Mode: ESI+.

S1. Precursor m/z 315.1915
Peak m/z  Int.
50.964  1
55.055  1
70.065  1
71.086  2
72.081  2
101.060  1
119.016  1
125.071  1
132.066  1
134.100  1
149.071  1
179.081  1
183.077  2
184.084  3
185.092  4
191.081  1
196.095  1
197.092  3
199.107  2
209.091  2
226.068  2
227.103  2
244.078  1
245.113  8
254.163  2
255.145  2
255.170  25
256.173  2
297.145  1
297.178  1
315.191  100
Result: Neutral losses: C2H4O2 to 255.170. Candidate ion formulas, none certain: C15H27N2O5+ 0.85. The first would be C15H26N2O5 as [M+H]+. Assuming C15H27N2O5+: peaks explained: 255.170 C13H23N2O3+, 245.113 C10H17N2O5+, 227.103 C10H15N2O4+, 197.092 C9H13N2O3+, 185.092 C8H13N2O3+, 183.077 C8H11N2O3+, 149.071 C8H9N2O+, 132.066 C5H10NO3+, 125.071 C6H9N2O+, 101.060 C5H9O2+, 72.081 C4H10N+, 71.086 C5H11+, 70.065 C4H8N+. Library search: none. Elutes at 24 s.

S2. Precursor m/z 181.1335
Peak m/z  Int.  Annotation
50.067  1
70.066  3  C4H8N+
79.054  2  C6H7+
87.044  15
91.054  3  C7H7+ (C3H10N2O lost)
94.065  5  C6H8N+ (C4H9NO lost)
96.044  13  C5H6NO+ (C5H11N lost)
107.049  2  C7H7O+ (C3H10N2 lost)
109.076  2  C6H9N2+ (C4H8O lost)
110.061  2  C6H8NO+ (C4H9N lost)
119.049  6
121.064  3  C8H9O+ (C2H8N2 lost)
121.075  2  C7H9N2+ (C3H8O lost)
122.060  3  C7H8NO+ (C3H9N lost)
123.044  13
135.044  2
135.091  4  C8H11N2+ (C2H6O lost)
136.076  39  C8H10NO+ (C2H7N lost)
147.044  6
152.130  9
153.138  9  C9H17N2+ (CO lost)
154.049  4
154.086  3
154.097  5
163.087  6
164.070  13
165.055  9
176.945  3
176.972  2
178.969  2
181.133  100  precursor
Result: Ion formula probably C10H17N2O+. Elutes at 27 s.

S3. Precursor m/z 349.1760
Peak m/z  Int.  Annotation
56.958  1
79.054  2
105.070  100  C8H9+
106.073  5
184.083  2
289.155  14  C16H21N2O3+ (C2H4O2 lost)
349.176  84  precursor
Result: Ion formula probably C18H25N2O5+. Elutes at 32 s.

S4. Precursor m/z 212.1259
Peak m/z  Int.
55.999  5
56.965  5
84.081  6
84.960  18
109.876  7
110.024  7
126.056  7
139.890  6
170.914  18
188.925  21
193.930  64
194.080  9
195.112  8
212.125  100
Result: Small ions: 84.081 C5H10N+. Formula: undetermined. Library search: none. Elutes at 33 s.

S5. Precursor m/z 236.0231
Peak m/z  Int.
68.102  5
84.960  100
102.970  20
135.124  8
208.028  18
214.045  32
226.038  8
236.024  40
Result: Reads as calcium adduct ion (CaC9H10NO4+). Elutes at 140 s.

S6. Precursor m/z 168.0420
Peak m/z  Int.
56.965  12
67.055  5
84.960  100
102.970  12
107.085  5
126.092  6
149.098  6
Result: The ion is C9H7NNaO+. Another ion of the same compound would help confirm this. Some main peaks are unassigned, so the spectrum may be mixed. Elutes at 156 s.

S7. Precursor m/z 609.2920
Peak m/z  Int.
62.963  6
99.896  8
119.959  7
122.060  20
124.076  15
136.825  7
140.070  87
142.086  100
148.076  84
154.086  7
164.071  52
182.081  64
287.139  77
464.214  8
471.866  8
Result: Small ions: 154.086 C8H12NO2+, 142.086 C7H12NO2+, 140.070 C7H10NO2+, 124.076 C7H10NO+, 122.060 C7H8NO+. Candidate ion formulas, none certain: C32H41N4O8+ 0.12. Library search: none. Elutes at 165 s.

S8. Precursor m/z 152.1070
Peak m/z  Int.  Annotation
56.965  4
59.073  5
69.070  9  C5H9+ (C4H5NO lost)
70.942  8
79.910  3
81.070  4  C6H9+ (C3H5NO lost)
92.950  3
93.070  8  C7H9+ (C2H5NO lost)
95.049  6  C6H7O+ (C3H7N lost)
95.073  5
95.086  9  C7H11+ (C2H3NO lost)
96.081  15  C6H10N+ (C3H4O lost)
97.065  3  C6H9O+ (C3H5N lost)
107.085  9  C8H11+ (CH3NO lost)
109.065  3  C7H9O+ (C2H5N lost)
109.101  5  C8H13+ (HNCO lost)
111.080  3  C7H11O+ (C2H3N lost)
111.968  19
124.112  16  C8H14N+ (CO lost)
129.979  6
135.117  11
150.078  3
152.107  100  precursor
Result: The ion is C9H14NO+. Elutes at 250 s.

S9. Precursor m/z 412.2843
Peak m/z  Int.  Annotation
67.054  3  C5H7+
70.038  3
91.868  4
96.024  3
109.102  3  C8H13+
177.976  4
178.894  3
217.078  3
319.108  3
394.275  46  C26H36NO2+ (H2O lost)
395.280  8
412.285  100  precursor
Result: Ion C26H38NO3+, likely [M+H]+ of C26H37NO3; structure open. Elutes at 255 s.
Possible structures for C26H37NO3 [M+H]+ (probability): 0.21 Dysolenticin J, CC1(C)C(O)CCC2(C)C3CCC4(C)C(C5=CC(=O)NC5=O)CCC4(C)C3=CCC12; 0.10 C=C1CCCC2(C)CC3OC(=O)C(CN(CC)CC(C)(O)c4ccccc4)C3CC12; 0.69 other

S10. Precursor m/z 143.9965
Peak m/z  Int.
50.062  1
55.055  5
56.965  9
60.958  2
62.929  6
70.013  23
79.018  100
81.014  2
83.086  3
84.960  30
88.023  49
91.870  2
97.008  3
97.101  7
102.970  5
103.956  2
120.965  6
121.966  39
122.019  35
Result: Small ions: 79.018 C5H3O+. Formula: undetermined. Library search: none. Elutes at 417 s.

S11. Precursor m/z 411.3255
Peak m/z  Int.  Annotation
124.033  4
189.163  5  C14H21+
203.143  15  C14H19O+
217.158  6  C15H21O+
240.124  4
252.170  4
411.325  100  precursor
Result: Ion formula probably C28H43O2+. Elutes at 433 s.

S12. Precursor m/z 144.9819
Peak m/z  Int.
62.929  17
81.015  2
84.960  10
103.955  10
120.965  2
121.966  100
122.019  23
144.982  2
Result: Reads as inorganic or metal-containing ion. Elutes at 449 s.

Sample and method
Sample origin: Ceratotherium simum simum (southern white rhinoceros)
Instrument: Q Exactive
Study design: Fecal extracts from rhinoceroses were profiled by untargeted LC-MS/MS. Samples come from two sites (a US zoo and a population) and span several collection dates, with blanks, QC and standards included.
This injection: latitude and longitude as deposited: 32.88 N, 117.23 W; extract: methanol-water (1:1); material: feces; setting: zoo; method: C18 reverse phase, positive ESI, Q Exactive; health: healthy; sex: female
Project: SD Zoo - Rhino fecal samples 2019
Tags: Rhino, fecal
